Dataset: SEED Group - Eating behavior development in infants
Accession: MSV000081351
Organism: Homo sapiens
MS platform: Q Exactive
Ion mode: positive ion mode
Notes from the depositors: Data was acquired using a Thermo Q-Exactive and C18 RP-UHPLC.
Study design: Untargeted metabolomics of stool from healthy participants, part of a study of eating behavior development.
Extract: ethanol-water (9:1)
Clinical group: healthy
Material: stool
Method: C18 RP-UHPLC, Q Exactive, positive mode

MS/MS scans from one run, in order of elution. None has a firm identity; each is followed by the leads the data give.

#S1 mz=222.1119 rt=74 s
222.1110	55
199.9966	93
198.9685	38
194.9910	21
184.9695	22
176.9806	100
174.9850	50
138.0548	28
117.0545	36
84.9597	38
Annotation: The ion is C12H16NO3+. A better scan would help confirm this. Much of the strong signal is not assigned to this ion.

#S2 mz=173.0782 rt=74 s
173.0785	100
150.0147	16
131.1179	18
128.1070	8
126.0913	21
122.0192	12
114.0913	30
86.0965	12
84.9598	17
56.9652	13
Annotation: Formula: undetermined. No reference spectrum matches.

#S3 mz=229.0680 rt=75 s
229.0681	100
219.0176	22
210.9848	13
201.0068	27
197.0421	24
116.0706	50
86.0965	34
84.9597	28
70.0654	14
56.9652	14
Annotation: Neutral losses: CH4O to 197.0421. Small ions: 70.0654 C4H8N+. Formula: undetermined. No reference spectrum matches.

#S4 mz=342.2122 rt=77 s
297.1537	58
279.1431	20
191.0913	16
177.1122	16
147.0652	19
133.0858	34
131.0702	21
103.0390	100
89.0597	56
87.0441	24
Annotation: Tentatively CCOC(=O)COCCOCCOCCOCCOCCO or a related isomer (C14H28O8, [M+NH4]+). Confidence 0.51.
Peak formulas, by exact mass: 87.0441 C4H7O2+; 89.0597 C4H9O2+; 103.0390 C4H7O3+; 131.0702 C6H11O3+; 147.0652 C6H11O4+; 177.1122 C8H17O4+; 279.1431 C12H23O7+ (C2H9NO lost); 297.1537 C12H25O8+ (C2H7N lost)
Structure candidates for C14H28O8 [M+NH4]+, most likely first: CCOC(=O)COCCOCCOCCOCCOCCO, p=42%; something else, p=58%

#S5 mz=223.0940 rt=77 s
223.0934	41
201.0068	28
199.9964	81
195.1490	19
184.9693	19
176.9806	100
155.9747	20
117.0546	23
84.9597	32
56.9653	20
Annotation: Best ion formula, uncertain: C10H16NaO4+. Another ion of the same compound would help confirm this. Much of the strong signal is not assigned to this ion.

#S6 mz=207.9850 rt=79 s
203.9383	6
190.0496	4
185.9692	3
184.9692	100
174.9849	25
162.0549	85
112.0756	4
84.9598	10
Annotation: Reads as inorganic or metal-containing ion. A better scan would help confirm this. Confidence 0.78.

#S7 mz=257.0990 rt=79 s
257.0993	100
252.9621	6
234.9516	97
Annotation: Best ion formula, uncertain: C10H18NaO6+. Another ion of the same compound would help confirm this.

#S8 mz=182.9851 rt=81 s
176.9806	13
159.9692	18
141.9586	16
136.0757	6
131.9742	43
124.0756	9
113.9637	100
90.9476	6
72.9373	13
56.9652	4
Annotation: Reads as inorganic or metal-containing ion. Confidence 0.80.
